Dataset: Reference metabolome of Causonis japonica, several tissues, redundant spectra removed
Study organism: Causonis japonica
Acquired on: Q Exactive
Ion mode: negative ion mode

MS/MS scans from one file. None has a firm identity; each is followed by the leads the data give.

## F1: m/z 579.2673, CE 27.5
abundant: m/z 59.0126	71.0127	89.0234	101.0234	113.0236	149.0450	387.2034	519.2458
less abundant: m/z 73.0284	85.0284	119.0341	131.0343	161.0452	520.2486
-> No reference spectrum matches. Tentative formulas, best first: C27H39N4O10-, score 0.12. Neutral losses: C2H4O2 to 519.2458.

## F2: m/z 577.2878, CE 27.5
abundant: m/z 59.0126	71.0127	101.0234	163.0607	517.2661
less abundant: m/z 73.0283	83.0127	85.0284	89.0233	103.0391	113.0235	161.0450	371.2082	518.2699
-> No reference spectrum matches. Tentative formulas, best first: C28H41N4O9-, score 0.11.

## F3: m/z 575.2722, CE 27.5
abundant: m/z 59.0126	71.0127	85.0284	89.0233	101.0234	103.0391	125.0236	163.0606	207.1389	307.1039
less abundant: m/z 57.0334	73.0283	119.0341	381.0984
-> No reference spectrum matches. Tentative formulas, best first: C28H39N4O9-, score 0.10.

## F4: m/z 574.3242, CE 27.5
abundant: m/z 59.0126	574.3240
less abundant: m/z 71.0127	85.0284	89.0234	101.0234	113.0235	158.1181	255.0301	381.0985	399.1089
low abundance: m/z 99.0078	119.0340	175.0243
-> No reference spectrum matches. Formula: undetermined.

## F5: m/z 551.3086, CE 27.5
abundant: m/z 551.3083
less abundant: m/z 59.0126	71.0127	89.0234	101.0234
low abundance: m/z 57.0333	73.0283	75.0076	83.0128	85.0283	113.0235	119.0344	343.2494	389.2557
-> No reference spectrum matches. Tentative formulas, best first: C27H43N4O8-, score 0.26. Neutral losses: C6H10O5 to 389.2557.

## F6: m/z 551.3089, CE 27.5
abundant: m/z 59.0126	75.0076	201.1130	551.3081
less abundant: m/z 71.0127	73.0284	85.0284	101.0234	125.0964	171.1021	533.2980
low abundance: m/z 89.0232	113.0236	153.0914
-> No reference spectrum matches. Tentative formulas, best first: C27H43N4O8-, score 0.34.

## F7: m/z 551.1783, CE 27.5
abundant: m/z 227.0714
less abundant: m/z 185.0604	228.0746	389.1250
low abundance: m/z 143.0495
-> [M-H]- of C26H32O13; a weak lead is OCC1OC(Oc2cc(C=Cc3ccc(O)cc3)cc(OC3OC(CO)C(O)C(O)C3O)c2)C(O)C(O)C1O or something close to it. Class: Stilbenes. Estimated probability 0.52.
Candidates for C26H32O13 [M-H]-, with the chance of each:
  Resveratrol 3,4'-diglucoside, OCC1OC(Oc2ccc(C=Cc3cc(O)cc(OC4OC(CO)C(O)C(O)C4O)c3)cc2)C(O)C(O)C1O: 6%
  OCC1OC(Oc2cc(C=Cc3ccc(O)cc3)cc(OC3OC(CO)C(O)C(O)C3O)c2)C(O)C(O)C1O: 4%
  none of these: 90%
Peaks:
  185.0604 C12H9O2-
  227.0714 C14H11O3-
  389.1250 C20H21O8-

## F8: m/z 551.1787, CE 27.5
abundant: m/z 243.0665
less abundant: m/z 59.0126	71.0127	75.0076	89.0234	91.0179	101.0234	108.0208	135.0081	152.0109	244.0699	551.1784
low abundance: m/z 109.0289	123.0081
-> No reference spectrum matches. Tentative formulas, best first: C27H27N4O9-, score 0.08. Low-mass fragments fit 108.0208 C4H2N3O-.

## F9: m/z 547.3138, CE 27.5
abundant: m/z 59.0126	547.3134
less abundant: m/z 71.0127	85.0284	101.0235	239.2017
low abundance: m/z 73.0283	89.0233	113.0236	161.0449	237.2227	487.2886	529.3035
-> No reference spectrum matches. Tentative formulas, best first: C28H43N4O7-, score 0.37.

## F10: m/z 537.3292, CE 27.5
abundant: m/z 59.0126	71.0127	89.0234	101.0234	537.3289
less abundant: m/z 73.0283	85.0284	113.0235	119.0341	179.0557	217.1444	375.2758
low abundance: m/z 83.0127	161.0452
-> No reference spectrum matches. Tentative formulas, best first: C27H45N4O7-, score 0.35. Neutral losses: C6H10O5 to 375.2758.

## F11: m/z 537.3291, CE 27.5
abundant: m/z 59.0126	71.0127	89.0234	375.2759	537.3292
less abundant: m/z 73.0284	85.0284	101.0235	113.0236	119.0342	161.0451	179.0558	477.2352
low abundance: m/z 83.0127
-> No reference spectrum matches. Tentative formulas, best first: C27H45N4O7-, score 0.13. Neutral losses: C6H10O5 to 375.2759.

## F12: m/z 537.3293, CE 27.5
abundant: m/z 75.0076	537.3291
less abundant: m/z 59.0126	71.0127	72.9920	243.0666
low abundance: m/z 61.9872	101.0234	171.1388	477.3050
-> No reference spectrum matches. Tentative formulas, best first: C27H45N4O7-, score 0.14.

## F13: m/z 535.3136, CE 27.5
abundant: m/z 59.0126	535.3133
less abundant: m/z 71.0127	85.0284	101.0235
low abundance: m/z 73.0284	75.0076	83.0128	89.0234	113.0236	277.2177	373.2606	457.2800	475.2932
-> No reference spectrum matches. Tentative formulas, best first: C27H43N4O7-, score 0.34.

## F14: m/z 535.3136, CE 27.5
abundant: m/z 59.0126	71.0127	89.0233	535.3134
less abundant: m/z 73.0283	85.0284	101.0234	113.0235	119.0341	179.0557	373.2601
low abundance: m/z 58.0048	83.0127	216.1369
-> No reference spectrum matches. Tentative formulas, best first: C27H43N4O7-, score 0.10. Neutral losses: C6H10O5 to 373.2601.

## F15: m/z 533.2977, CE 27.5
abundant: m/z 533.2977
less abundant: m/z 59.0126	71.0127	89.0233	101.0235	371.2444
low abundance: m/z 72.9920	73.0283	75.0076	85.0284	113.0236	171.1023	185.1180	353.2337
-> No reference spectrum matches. Tentative formulas, best first: C27H41N4O7-, score 0.31. Neutral losses: C6H10O5 to 371.2444, C6H12O6 to 353.2337.

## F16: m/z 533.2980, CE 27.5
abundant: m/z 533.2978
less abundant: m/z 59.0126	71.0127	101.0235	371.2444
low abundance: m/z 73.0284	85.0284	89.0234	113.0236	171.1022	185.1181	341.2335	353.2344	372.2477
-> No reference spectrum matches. Tentative formulas, best first: C27H41N4O7-, score 0.36. Neutral losses: C6H12O6 to 353.2344.

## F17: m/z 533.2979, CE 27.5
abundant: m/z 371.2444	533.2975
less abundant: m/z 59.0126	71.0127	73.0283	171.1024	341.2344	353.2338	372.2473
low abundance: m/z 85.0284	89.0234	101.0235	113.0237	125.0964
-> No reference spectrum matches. Tentative formulas, best first: C27H41N4O7-, score 0.34. Neutral losses: C6H10O5 to 371.2444, C6H12O6 to 353.2338.

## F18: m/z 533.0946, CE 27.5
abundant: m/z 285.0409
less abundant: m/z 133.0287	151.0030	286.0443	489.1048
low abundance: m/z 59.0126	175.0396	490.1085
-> Likely Luteolin 7-O-(6''-malonylglucoside), O=C(O)CC(=O)OCC1OC(Oc2cc(O)c3c(=O)cc(-c4ccc(O)c(O)c4)oc3c2)C(O)C(O)C1O or a close isomer (C24H22O14, [M-H]-). Class: Flavonoids. Estimated probability 0.77.
Peaks:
  285.0409 C15H9O6-
  489.1048 C23H21O12- (loss of CO2)

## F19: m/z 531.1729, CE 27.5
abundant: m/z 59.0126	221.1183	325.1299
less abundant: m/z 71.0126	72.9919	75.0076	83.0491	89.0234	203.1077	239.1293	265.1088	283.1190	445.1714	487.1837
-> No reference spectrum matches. Tentative formulas, best first: C24H27N4O10-, score 0.09. Neutral losses: CO2 to 487.1837.

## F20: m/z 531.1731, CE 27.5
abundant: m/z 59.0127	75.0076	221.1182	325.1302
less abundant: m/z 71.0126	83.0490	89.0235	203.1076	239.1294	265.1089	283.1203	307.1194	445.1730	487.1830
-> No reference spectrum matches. Tentative formulas, best first: C24H27N4O10-, score 0.11. Neutral losses: CO2 to 487.1830, C3H2O3 to 445.1730.

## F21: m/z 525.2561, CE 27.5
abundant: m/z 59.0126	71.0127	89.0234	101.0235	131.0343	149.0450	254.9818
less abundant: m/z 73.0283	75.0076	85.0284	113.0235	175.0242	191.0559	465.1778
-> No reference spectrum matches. Tentative formulas, best first: C24H37N4O9-, score 0.09.

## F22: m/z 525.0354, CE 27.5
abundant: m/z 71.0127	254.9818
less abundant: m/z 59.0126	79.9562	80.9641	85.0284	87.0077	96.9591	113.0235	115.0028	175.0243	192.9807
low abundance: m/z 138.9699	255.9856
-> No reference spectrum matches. Formula: undetermined.

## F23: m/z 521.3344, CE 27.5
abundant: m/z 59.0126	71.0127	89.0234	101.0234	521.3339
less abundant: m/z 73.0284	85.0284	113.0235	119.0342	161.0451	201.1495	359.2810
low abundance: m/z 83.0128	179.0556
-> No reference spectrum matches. Tentative formulas, best first: C27H45N4O6-, score 0.14. Neutral losses: C6H10O5 to 359.2810.

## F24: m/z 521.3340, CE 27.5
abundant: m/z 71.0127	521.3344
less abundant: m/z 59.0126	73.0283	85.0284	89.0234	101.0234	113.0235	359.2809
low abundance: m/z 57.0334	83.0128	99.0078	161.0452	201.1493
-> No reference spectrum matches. Tentative formulas, best first: C27H45N4O6-, score 0.14. Neutral losses: C6H10O5 to 359.2809.

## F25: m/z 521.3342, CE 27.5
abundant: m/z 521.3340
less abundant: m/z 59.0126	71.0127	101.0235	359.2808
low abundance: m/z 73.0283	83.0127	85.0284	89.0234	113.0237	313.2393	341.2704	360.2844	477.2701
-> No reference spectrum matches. Formula: undetermined. Neutral losses: C6H10O5 to 359.2808, C6H12O6 to 341.2704.

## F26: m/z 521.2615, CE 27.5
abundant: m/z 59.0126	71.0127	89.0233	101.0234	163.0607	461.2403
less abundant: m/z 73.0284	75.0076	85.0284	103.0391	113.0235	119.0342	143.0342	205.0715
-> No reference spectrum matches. Tentative formulas, best first: C25H37N4O8-, score 0.09. Neutral losses: C2H4O2 to 461.2403.

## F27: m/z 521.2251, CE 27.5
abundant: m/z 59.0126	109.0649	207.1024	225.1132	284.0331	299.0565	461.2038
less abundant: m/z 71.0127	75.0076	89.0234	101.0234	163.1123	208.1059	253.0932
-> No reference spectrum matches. Tentative formulas, best first: C24H33N4O9-, score 0.11. Neutral losses: C2H4O2 to 461.2038.

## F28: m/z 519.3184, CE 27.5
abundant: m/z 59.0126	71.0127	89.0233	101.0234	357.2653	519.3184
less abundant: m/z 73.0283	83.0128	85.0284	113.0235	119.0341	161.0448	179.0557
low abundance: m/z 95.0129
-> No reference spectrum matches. Tentative formulas, best first: C27H43N4O6-, score 0.12. Neutral losses: C6H10O5 to 357.2653.

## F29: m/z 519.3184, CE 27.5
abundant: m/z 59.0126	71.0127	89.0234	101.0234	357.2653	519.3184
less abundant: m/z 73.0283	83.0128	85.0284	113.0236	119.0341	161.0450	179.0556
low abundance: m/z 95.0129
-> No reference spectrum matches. Tentative formulas, best first: C27H43N4O6-, score 0.12. Neutral losses: C6H10O5 to 357.2653.
